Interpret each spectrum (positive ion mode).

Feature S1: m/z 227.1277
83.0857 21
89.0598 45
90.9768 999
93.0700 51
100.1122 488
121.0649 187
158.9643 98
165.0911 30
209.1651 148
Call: Ion formula probably C12H19O4+. Some main peaks are unassigned, so the spectrum may be mixed. Elutes at 627 s.

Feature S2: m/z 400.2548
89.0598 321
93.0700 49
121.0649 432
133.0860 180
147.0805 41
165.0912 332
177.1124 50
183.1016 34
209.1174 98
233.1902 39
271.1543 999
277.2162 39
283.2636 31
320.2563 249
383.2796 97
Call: Ion formula C18H40O7P+; adduct and structure open. Likely class: Organic phosphoric acids and derivatives. The selected precursor is its M+1 isotope peak. (p = 0.97). Elutes at 628 s.

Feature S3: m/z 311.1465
81.0700 43 "C6H9+"
83.0858 46 "C6H11+"
93.0700 47 "C7H9+"
95.0473 52 "C4H8NaO+"
95.0856 92 "C7H11+"
97.0650 80 "C6H9O+"
99.0439 66 "C5H7O2+"
107.0854 63 "C8H11+"
109.1014 101 "C8H13+"
111.0804 48 "C7H11O+"
121.0628 84 "C6H10NaO+"
121.1012 87 "C9H13+"
123.0418 602 "C5H8NaO2+"
123.0807 113
123.1170 77 "C9H15+"
125.0209 88 "C4H6NaO3+"
137.0574 166 "C6H10NaO2+"
149.1322 46 "C11H17+"
175.0340 66
179.0678 217 "C8H12NaO3+"
181.0836 334 "C8H14NaO3+"
193.0836 246 "C9H14NaO3+"
195.0998 75 "C9H16NaO3+"
223.0942 45 "C10H16NaO4+"
237.1098 633 "C11H18NaO4+"
253.1046 93 "C11H18NaO5+"
253.1417 86 "C12H22NaO4+"
311.1465 999 "C14H24NaO6+ precursor"
Call: Likely formula C14H24O6 ([M+Na]+, ion C14H24NaO6+). (p = 0.85). Elutes at 629 s.

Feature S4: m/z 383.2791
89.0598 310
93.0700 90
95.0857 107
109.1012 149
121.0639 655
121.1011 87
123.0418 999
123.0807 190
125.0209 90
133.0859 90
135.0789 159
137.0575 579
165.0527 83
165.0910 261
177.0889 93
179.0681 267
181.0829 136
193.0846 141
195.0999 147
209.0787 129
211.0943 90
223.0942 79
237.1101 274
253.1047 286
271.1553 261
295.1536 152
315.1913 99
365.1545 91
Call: Ion formula C22H39O5+; adduct and structure open. This scan alone may not settle the call. Elutes at 629 s.

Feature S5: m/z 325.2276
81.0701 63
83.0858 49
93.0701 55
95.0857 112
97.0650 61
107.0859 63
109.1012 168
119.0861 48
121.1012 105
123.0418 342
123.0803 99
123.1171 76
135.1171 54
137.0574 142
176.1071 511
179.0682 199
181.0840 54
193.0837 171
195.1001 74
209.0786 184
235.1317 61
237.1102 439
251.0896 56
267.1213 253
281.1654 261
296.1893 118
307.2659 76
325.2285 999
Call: Ion formula C21H29N2O+; adduct and structure open. Elutes at 630 s.

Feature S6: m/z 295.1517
85.0650 23
90.9768 933
95.0857 37
107.0856 35
109.1014 46 "C8H13+"
119.0855 23
121.1013 26
123.0418 320 "C5H8NaO2+"
123.0805 62
137.0575 75 "C6H10NaO2+"
137.0965 33
149.1326 25
158.9644 426
163.0737 23
165.0900 23
177.0893 34
179.0680 434 "C8H12NaO3+"
179.1039 38
181.0831 55 "C8H14NaO3+"
195.0994 408 "C9H16NaO3+"
207.0997 49 "C10H16NaO3+"
219.1384 22
221.1152 42 "C11H18NaO3+"
226.9517 92
235.1306 29
237.1100 999 "C11H18NaO4+"
263.1651 36
295.1522 894 "C14H24NaO5+ precursor"
Call: Ion formula probably C14H24NaO5+. (p = 0.58). Elutes at 631 s.

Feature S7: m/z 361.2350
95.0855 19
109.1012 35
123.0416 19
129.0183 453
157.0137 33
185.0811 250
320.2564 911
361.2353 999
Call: Ion formula probably C20H34NaO4+. Another ion of the same compound would help confirm this. Elutes at 633 s.

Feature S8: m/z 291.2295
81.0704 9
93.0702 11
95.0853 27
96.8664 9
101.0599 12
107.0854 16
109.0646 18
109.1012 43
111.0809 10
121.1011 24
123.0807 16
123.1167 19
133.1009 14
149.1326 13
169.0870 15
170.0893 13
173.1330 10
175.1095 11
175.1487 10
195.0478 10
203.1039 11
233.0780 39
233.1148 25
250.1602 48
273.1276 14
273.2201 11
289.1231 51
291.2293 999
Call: Ion formula C17H32NaO2+; adduct and structure open. Another ion of the same compound would help confirm this. Elutes at 633 s.

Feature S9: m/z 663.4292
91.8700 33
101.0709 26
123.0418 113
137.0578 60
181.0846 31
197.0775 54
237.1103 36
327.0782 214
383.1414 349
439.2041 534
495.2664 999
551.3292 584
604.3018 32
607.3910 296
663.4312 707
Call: Ion formula C32H64NaO12+; adduct and structure open. Another ion of the same compound would help confirm this. Some main peaks are unassigned, so the spectrum may be mixed. Elutes at 635 s.

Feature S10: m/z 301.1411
81.0701 42 "C6H9+"
83.0857 40 "C6H11+"
89.0599 73
90.0631 44
95.0859 56 "C7H11+"
97.0649 113 "C6H9O+"
99.0441 43 "C5H7O2+"
101.0597 48 "C5H9O2+"
107.0854 53 "C8H11+"
109.1015 34 "C8H13+"
111.0805 43 "C7H11O+"
115.0756 61 "C6H11O2+"
119.0853 32 "C9H11+"
121.1006 58 "C9H13+"
123.0415 75 "C5H8NaO2+"
123.0805 76
133.0864 37
135.1170 34 "C10H15+"
137.0961 76 "C9H13O+"
139.0736 36 "C6H12NaO2+"
169.0866 41 "C9H13O3+"
181.0835 48 "C8H14NaO3+"
197.0781 55 "C8H14NaO4+"
245.0797 33
269.1540 53
283.2058 33
284.1791 60
301.1411 999 "C16H22NaO4+ precursor"
Call: Ion formula probably C16H22NaO4+. (p = 0.88). Elutes at 636 s.

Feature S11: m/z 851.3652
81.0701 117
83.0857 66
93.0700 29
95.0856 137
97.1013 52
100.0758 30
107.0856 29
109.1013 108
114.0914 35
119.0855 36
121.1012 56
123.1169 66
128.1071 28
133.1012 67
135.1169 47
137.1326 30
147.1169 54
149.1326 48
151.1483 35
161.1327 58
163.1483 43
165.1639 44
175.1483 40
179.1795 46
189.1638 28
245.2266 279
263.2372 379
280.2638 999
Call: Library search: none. No confident formula. Low-mass fragments fit 161.1327 C12H17+, 147.1169 C11H15+, 133.1012 C10H13+, 123.1169 C9H15+, 121.1012 C9H13+, 109.1013 C8H13+, 97.1013 C7H13+, 95.0856 C7H11+, 83.0857 C6H11+, 81.0701 C6H9+. Elutes at 639 s.

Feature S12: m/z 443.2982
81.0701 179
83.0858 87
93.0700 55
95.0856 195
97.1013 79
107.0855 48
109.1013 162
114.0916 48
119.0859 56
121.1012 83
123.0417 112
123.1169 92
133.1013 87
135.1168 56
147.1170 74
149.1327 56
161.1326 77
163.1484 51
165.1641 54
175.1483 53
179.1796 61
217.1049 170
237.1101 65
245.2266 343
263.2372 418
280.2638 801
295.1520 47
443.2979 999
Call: Ion formula C22H44NaO7+; adduct and structure open. Another ion of the same compound would help confirm this. Elutes at 639 s.

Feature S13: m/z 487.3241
83.0856 25 "C6H11+"
95.0854 41 "C7H11+"
97.0646 25 "C6H9O+"
98.0084 22
109.1016 43 "C8H13+"
113.0597 24 "C6H9O2+"
121.0627 35 "C6H10NaO+"
123.0416 172 "C5H8NaO2+"
123.0806 62
123.1166 24 "C9H15+"
125.0207 23 "C4H6NaO3+"
137.0575 102 "C6H10NaO2+"
137.0963 46 "C9H13O+"
165.0530 25
181.0846 41 "C8H14NaO3+"
183.1006 23
197.0786 67 "C8H14NaO4+"
209.0786 178
211.0946 33 "C9H16NaO4+"
221.1144 23
223.0950 25
237.1107 39
239.0877 37
261.1306 88 "C10H22NaO6+"
267.1197 44
287.1479 29
357.1515 34
487.3249 999 "C24H48NaO8+ precursor"
Call: Ion formula probably C24H48NaO8+. (p = 0.52). Elutes at 639 s.

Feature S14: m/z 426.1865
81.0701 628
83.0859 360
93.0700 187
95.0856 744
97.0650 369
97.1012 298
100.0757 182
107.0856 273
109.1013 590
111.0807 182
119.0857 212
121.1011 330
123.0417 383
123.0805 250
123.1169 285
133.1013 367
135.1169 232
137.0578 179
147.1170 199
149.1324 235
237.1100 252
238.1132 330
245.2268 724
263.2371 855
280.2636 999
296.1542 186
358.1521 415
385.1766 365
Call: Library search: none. No confident formula. Low-mass fragments fit 149.1324 C11H17+, 147.1170 C11H15+, 135.1169 C10H15+, 133.1013 C10H13+, 123.1169 C9H15+, 121.1011 C9H13+, 119.0857 C9H11+, 111.0807 C7H11O+, 109.1013 C8H13+, 107.0856 C8H11+, 100.0757 C5H10NO+, 97.1012 C7H13+, 97.0650 C6H9O+, 95.0856 C7H11+, 93.0700 C7H9+, 83.0859 C6H11+, 81.0701 C6H9+. Elutes at 640 s.

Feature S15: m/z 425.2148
109.1009 80 "C8H13+"
121.0623 100 "C6H10NaO+"
123.0417 850 "C5H8NaO2+"
123.0805 134
137.0575 293 "C6H10NaO2+"
151.0735 112 "C7H12NaO2+"
177.0887 157 "C9H14NaO2+"
179.0680 349 "C8H12NaO3+"
179.1040 85 "C9H16NaO2+"
181.0838 263 "C8H14NaO3+"
193.0839 261 "C9H14NaO3+"
195.0994 255 "C9H16NaO3+"
197.0779 107 "C8H14NaO4+"
209.0783 116 "C9H14NaO4+"
221.1140 87
223.0939 111 "C10H16NaO4+"
235.1316 130 "C12H20NaO3+"
237.1100 999 "C11H18NaO4+"
251.1245 97
253.1035 89
253.1414 116 "C12H22NaO4+"
277.1406 79 "C14H22NaO4+"
293.1346 74
295.1517 347 "C14H24NaO5+"
307.1497 83
351.1785 126 "C17H28NaO6+"
357.1477 788
425.2142 919 "C20H34NaO8+ precursor"
Call: Likely formula C20H34O8 ([M+Na]+, ion C20H34NaO8+). (p = 0.71). Elutes at 641 s.

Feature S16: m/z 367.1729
109.1012 92 "C8H13+"
121.0624 228 "C6H10NaO+"
123.0417 975 "C5H8NaO2+"
123.0805 93
125.0211 107 "C4H6NaO3+"
137.0574 685 "C6H10NaO2+"
162.9980 116
163.0733 60 "C8H12NaO2+"
164.0809 63
165.0524 70 "C7H10NaO3+"
177.0892 67 "C9H14NaO2+"
179.0679 422 "C8H12NaO3+"
181.0839 129 "C8H14NaO3+"
193.0836 222 "C9H14NaO3+"
195.0997 130 "C9H16NaO3+"
209.0790 123 "C9H14NaO4+"
221.1155 64 "C11H18NaO3+"
223.0943 78 "C10H16NaO4+"
235.0936 60 "C11H16NaO4+"
235.1310 81 "C12H20NaO3+"
237.1100 999 "C11H18NaO4+"
249.1098 86 "C12H18NaO4+"
279.1573 58 "C14H24NaO4+"
293.1358 188 "C14H22NaO5+"
309.1308 132 "C14H22NaO6+"
309.1672 168 "C15H26NaO5+"
352.1821 90
367.1709 647 "C17H28NaO7+ precursor"
Call: Likely formula C17H28O7 ([M+Na]+, ion C17H28NaO7+). (p = 0.84). Elutes at 647 s.

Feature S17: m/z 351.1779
95.0857 35 "C7H11+"
109.1013 47 "C8H13+"
121.1012 21
123.0417 168 "C5H8NaO2+"
123.0804 37
137.0574 30
137.0962 21
163.0730 20
177.0885 19
179.0681 88 "C8H12NaO3+"
181.0840 20
191.1044 19
193.0843 66 "C9H14NaO3+"
195.0997 23
209.0775 18
233.1148 70 "C12H18NaO3+"
235.0946 248 "C11H16NaO4+"
235.1317 25
237.1100 79 "C11H18NaO4+"
251.1258 61 "C12H20NaO4+"
277.1407 22
283.1154 18
291.1209 32
291.1572 54 "C15H24NaO4+"
293.1363 872 "C14H22NaO5+"
351.1781 999 "C17H28NaO6+ precursor"
Call: Likely formula C17H28O6 ([M+Na]+, ion C17H28NaO6+). (p = 0.87). Elutes at 648 s.

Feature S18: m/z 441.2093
95.0855 70 "C7H11+"
97.0649 59 "C6H9O+"
109.1011 52 "C8H13+"
121.0628 133 "C6H10NaO+"
121.1010 51 "C9H13+"
123.0417 999 "C5H8NaO2+"
123.0807 70
137.0575 319 "C6H10NaO2+"
165.0523 72 "C7H10NaO3+"
177.0886 103 "C9H14NaO2+"
179.0685 179 "C8H12NaO3+"
181.0843 157 "C8H14NaO3+"
193.0835 196 "C9H14NaO3+"
195.0996 87 "C9H16NaO3+"
197.0788 147 "C8H14NaO4+"
209.0784 71 "C9H14NaO4+"
223.0942 61 "C10H16NaO4+"
235.1314 74 "C12H20NaO3+"
237.1101 389 "C11H18NaO4+"
251.1259 281 "C12H20NaO4+"
253.1044 158 "C11H18NaO5+"
253.1414 73 "C12H22NaO4+"
293.1368 69 "C14H22NaO5+"
295.1517 72 "C14H24NaO5+"
311.1470 248 "C14H24NaO6+"
315.1910 86
367.1736 63 "C17H28NaO7+"
441.2108 304 "C20H34NaO9+ precursor"
Call: Likely formula C20H34O9 ([M+Na]+, ion C20H34NaO9+). (p = 0.87). Elutes at 648 s.

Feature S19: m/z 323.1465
81.0700 11
95.0855 16 "C7H11+"
97.0647 13 "C6H9O+"
109.1014 21 "C8H13+"
117.0550 11
121.0632 11
123.0415 55 "C5H8NaO2+"
123.0806 17
123.1169 19 "C9H15+"
135.1169 12 "C10H15+"
137.0575 31 "C6H10NaO2+"
137.0969 12
177.0890 49 "C9H14NaO2+"
179.0676 21 "C8H12NaO3+"
191.0673 26 "C9H12NaO3+"
193.0837 50 "C9H14NaO3+"
209.0785 57 "C9H14NaO4+"
219.0991 22 "C11H16NaO3+"
223.0950 18 "C10H16NaO4+"
235.0944 10
235.1308 154 "C12H20NaO3+"
237.1099 32 "C11H18NaO4+"
249.1105 13 "C12H18NaO4+"
263.1246 17
265.1049 289 "C12H18NaO5+"
277.1414 27 "C14H22NaO4+"
305.1376 11
323.1467 999 "C15H24NaO6+ precursor"
Call: Likely formula C15H24O6 ([M+Na]+, ion C15H24NaO6+). (p = 0.88). Elutes at 649 s.

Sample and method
Source given for the study: environmental samples
Mass spectrometer: Q Exactive
Study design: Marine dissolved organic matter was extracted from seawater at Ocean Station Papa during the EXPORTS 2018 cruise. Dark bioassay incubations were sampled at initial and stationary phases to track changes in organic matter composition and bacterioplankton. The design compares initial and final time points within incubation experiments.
Time: initial
Material: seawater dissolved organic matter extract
Setting: dark incubation experiment
Extract: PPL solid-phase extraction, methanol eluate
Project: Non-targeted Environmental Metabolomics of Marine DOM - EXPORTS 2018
